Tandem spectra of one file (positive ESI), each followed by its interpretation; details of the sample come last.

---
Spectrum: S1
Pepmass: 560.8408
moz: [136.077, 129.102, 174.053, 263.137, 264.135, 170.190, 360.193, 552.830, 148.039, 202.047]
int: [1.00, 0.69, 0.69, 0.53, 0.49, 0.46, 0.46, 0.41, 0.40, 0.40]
By mass alone: 170.190 C11H24N+. RT 320 s.

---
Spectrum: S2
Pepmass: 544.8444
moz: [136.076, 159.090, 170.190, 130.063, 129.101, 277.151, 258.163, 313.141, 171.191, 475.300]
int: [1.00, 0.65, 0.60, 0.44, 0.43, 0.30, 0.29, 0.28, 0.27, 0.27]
By mass alone: 170.190 C11H24N+. RT 325 s.

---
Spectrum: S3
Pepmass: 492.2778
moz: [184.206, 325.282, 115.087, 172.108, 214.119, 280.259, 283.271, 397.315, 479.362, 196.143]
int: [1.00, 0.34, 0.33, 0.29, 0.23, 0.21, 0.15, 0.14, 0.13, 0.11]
By mass alone: 115.087 C5H11N2O+. RT 330 s.

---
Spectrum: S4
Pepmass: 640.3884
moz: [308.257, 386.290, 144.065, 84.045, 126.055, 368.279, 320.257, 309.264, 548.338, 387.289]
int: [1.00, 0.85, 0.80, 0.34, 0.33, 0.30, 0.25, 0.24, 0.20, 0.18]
ann: ["C19H34NO2+", "C21H40NO5+", "C6H10NO3+", "C4H6NO+", "C6H8NO2+", "C21H38NO4+", "C20H34NO2+", null, "C27H50NO10+", null]
Likely formula C30H57NO13 ([M+H]+, ion C30H58NO13+). RT 338 s.

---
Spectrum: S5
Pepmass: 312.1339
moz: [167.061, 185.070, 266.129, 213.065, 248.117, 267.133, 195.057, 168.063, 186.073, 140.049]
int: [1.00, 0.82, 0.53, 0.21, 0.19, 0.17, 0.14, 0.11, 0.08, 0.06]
ann: ["C11H7N2+", "C11H9N2O+", "C16H16N3O+", "C12H9N2O2+", "C16H14N3+", null, "C12H7N2O+", null, null, "C10H6N+"]
Tentatively CC(C)C(NC(=O)c1cc2c(cn1)[nH]c1ccccc12)C(=O)O (C17H17N3O3, [M+H]+). RT 344 s.
Structure candidates for C17H17N3O3 [M+H]+, most likely first: CC(C)C(NC(=O)c1cc2c(cn1)[nH]c1ccccc12)C(=O)O 56%; CC(C)C(NC(=O)c1nccc2c1[nH]c1ccccc12)C(=O)O (in silico) 5%; not listed 39%

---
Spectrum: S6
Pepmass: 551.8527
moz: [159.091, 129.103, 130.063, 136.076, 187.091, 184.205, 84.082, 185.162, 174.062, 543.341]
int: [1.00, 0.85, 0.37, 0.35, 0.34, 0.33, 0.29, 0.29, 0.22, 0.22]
By mass alone: 84.082 C5H10N+. Often a marker: 84.082 (lysine or pipecolate immonium); isomers are possible. RT 350 s.

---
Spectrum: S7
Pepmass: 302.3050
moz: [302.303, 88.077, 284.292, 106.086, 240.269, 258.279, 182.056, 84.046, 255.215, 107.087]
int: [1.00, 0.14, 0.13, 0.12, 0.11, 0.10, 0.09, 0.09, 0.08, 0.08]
Tentative composition C18H40NO2+. RT 358 s.

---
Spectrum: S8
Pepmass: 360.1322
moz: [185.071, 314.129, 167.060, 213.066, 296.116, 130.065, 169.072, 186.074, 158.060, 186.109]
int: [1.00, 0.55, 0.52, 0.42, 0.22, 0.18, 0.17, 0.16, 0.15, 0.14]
ann: ["C11H9N2O+", "C20H16N3O+", "C11H7N2+", "C12H9N2O2+", null, "C9H8N+", null, null, "C10H8NO+", null]
Likely formula C21H17N3O3 ([M+H]+, ion C21H18N3O3+). This scan alone may not settle the call. RT 364 s.
Structure candidates for C21H17N3O3 [M+H]+, most likely first: O=C(NC(Cc1ccccc1)C(=O)O)c1nccc2c1[nH]c1ccccc12 9%; O=C(NC(Cc1ccccc1)C(=O)O)c1cc2c(cn1)[nH]c1ccccc12 8%; not listed 83%

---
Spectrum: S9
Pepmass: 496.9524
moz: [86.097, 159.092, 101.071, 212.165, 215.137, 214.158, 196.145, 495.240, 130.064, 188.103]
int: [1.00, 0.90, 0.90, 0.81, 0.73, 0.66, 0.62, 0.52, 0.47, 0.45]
By mass alone: 101.071 C4H9N2O+, 86.097 C5H12N+. RT 371 s.

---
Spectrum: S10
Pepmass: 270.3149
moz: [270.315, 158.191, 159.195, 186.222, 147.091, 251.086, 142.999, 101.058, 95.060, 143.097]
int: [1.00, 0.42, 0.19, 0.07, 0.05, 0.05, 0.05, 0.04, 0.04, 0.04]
Tentative composition C18H40N+. RT 372 s.

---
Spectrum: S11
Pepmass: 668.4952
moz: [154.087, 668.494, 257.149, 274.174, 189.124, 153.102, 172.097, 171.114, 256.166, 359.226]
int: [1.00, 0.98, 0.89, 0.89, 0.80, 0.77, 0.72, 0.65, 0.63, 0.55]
ann: ["C8H12NO2+", "C35H66N5O7+ (precursor)", null, "C12H24N3O4+", "C8H17N2O3+", "C8H13N2O+", "C8H14NO3+", "C8H15N2O2+", "C12H22N3O3+", null]
Likely formula C35H65N5O7 ([M+H]+, ion C35H66N5O7+). RT 374 s.
Structure candidates for C35H65N5O7 [M+H]+, most likely first: CCCCCCCCCCCCCCC(=O)NCCCC(=O)NCCCC(=O)NCCCC(=O)NCCCC(=O)NCCCC(=O)O (in silico) 13%; not listed 87%

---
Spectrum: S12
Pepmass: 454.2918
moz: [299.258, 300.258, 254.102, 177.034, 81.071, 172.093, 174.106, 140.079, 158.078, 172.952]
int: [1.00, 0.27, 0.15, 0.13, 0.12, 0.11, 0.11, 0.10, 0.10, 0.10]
ann: ["C18H35O3+", null, null, null, "C6H9+", null, null, null, null, null]
Likely formula C21H44NO7P ([M+H]+, ion C21H45NO7P+). This scan alone may not settle the call. RT 375 s.

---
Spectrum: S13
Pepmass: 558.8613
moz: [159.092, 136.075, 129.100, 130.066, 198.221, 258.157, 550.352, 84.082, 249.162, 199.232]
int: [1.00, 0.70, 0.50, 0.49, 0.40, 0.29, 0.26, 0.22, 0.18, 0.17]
By mass alone: 84.082 C5H10N+. Often a marker: 84.082 (lysine or pipecolate immonium); isomers are possible. RT 376 s.

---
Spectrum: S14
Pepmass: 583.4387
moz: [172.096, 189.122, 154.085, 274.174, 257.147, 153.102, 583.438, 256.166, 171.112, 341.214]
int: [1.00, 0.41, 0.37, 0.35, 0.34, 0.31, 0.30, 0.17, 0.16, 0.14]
ann: [null, "C8H17N2O3+", "C8H12NO2+", "C12H24N3O4+", null, "C8H13N2O+", "C31H59N4O6+ (precursor)", "C12H22N3O3+", "C8H15N2O2+", null]
Likely formula C31H58N4O6 ([M+H]+, ion C31H59N4O6+). RT 382 s.
Structure candidates for C31H58N4O6 [M+H]+, most likely first: CCCCCCCCCCCCCCC(=O)NCCCC(=O)NCCCC(=O)NCCCC(=O)NCCCC(=O)O (in silico) 12%; not listed 88%

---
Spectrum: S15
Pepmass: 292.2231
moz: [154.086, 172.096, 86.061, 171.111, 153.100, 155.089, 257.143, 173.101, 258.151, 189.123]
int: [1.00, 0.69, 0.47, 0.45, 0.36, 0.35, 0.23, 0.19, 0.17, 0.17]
By mass alone: 86.061 C4H8NO+. RT 382 s.

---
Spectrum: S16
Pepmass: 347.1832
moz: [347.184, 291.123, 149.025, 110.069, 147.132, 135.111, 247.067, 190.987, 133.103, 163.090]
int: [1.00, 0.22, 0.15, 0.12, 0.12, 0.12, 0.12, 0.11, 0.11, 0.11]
Tentative composition C18H28NaO5+. This ion alone may not settle the call. RT 386 s.

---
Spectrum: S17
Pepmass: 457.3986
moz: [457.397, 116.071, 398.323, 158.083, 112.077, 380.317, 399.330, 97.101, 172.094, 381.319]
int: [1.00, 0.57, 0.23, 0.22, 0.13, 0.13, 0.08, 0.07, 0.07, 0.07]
Tentative formulas, best first: C26H53N2O4+, score 0.22. Mass differences fit C3H9N to 398.323. By mass alone: 116.071 C5H10NO2+, 97.101 C7H13+. RT 386 s.

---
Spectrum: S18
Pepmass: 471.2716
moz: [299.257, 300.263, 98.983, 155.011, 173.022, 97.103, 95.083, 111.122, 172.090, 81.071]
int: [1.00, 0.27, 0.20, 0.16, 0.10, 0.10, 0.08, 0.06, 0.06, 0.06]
ann: ["C18H35O3+", null, "H4O4P+", "C3H8O5P+", null, null, null, null, null, "C6H9+"]
Tentatively the lipid LPG 15:0 (C21H43O9P, [M+H]+). RT 386 s.

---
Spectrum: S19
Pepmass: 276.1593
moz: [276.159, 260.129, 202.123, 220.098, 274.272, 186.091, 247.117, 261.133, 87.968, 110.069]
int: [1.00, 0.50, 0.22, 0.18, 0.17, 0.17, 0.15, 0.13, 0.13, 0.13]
Tentative composition C16H22NO3+. RT 389 s.

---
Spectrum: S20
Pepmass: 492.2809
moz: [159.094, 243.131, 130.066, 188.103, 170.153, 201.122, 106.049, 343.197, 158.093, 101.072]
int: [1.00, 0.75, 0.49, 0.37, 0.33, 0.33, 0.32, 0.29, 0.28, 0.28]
By mass alone: 106.049 C3H8NO3+, 101.072 C4H9N2O+. RT 394 s.

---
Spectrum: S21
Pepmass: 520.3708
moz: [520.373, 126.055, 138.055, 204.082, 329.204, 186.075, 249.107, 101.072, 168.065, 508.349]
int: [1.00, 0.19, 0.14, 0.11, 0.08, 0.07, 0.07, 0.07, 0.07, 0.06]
ann: ["C27H51N3NaO5+ (precursor)", "C6H8NO2+", "C7H8NO2+", null, null, null, "C12H18NaO4+", "C4H9N2O+", "C8H10NO3+", null]
Tentative composition C27H51N3NaO5+. This ion alone may not settle the call. RT 394 s.

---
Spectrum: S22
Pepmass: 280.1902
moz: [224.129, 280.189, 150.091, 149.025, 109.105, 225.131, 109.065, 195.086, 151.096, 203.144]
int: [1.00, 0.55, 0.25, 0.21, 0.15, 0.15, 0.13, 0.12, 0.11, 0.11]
ann: ["C12H18NO3+", "C16H26NO3+ (precursor)", "C9H12NO+", "C8H5O3+", null, null, "C7H9O+", null, null, "C14H19O+"]
Tentative composition C16H26NO3+. RT 399 s.

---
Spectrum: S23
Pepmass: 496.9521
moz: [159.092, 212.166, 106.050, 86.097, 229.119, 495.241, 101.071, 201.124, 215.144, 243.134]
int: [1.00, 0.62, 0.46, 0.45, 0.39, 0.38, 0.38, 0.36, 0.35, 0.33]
By mass alone: 101.071 C4H9N2O+, 86.097 C5H12N+. Often a marker: 86.097 (leucine or isoleucine immonium); isomers are possible. RT 403 s.

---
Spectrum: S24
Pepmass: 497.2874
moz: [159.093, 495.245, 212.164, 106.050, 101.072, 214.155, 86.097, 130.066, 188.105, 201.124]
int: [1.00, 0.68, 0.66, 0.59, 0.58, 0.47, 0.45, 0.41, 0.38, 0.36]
By mass alone: 101.072 C4H9N2O+, 86.097 C5H12N+. Often a marker: 86.097 (leucine or isoleucine immonium); isomers are possible. RT 405 s.

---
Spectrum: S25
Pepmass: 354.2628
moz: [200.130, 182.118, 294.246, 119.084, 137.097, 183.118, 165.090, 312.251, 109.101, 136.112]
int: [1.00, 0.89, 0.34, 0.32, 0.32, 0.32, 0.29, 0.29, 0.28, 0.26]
ann: ["C10H18NO3+", "C10H16NO2+", "C18H32NO2+", "C9H11+", "C9H13O+", "C14H15+", "C10H13O2+", "C18H34NO3+", "C8H13+", "C9H14N+"]
Tentative composition C20H36NO4+. RT 405 s.

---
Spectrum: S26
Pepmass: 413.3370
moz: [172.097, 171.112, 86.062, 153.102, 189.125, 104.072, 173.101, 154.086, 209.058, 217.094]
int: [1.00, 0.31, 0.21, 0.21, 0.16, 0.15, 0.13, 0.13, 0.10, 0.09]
ann: ["C8H14NO3+", "C8H15N2O2+", null, "C8H13N2O+", "C8H17N2O3+", "C4H10NO2+", null, "C8H12NO2+", null, null]
Tentative composition C23H45N2O4+. RT 410 s.
Structure candidates, most likely first: 5-oxo-2-(pentadecanoylamino)-5-(propylamino)pentanoic acid, CCCCCCCCCCCCCCC(=O)NC(CCC(=O)NCCC)C(=O)O as [M+H]+ 38%; 2-[[(Z)-octadec-9-enoyl]amino]-5-oxopentanoic acid, CCCCCCCCC=CCCCCCCCC(=O)NC(CCC=O)C(=O)O as [M+NH4]+ 3%; not listed 59%

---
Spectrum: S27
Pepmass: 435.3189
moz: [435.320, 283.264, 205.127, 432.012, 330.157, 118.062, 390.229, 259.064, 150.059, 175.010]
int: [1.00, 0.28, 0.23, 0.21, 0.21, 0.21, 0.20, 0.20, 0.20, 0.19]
Tentative composition C23H44N2NaO4+. This ion alone may not settle the call. Some main peaks are unassigned, so the spectrum may be mixed. RT 412 s.

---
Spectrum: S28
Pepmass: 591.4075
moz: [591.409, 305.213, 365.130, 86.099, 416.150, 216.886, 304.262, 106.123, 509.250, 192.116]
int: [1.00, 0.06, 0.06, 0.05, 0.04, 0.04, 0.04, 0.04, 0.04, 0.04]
Tentative composition C29H60NaO10+. This ion alone may not settle the call. RT 421 s.

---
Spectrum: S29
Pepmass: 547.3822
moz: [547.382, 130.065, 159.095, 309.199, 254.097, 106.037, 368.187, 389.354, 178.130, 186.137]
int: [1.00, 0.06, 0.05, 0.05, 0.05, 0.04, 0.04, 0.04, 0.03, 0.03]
Tentative composition C27H56NaO9+. This ion alone may not settle the call. RT 423 s.

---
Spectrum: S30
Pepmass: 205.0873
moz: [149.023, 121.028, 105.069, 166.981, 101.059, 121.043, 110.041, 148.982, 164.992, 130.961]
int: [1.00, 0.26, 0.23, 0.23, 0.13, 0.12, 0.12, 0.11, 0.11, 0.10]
ann: ["C8H5O3+", "C7H5O2+", "C8H9+", null, "C5H9O2+", null, null, null, null, null]
The ion is C12H13O3+. This scan alone may not settle the call. RT 431 s.

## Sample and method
Source given for the study: environmental samples
Acquired on: maXis
Preparation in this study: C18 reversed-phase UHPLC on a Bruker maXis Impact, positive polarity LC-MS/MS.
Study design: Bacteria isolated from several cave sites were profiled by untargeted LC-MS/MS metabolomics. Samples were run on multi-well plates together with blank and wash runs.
Material: bacterial isolate
Setting: cave
Title: Cave Bacteria Metabolic Profiling
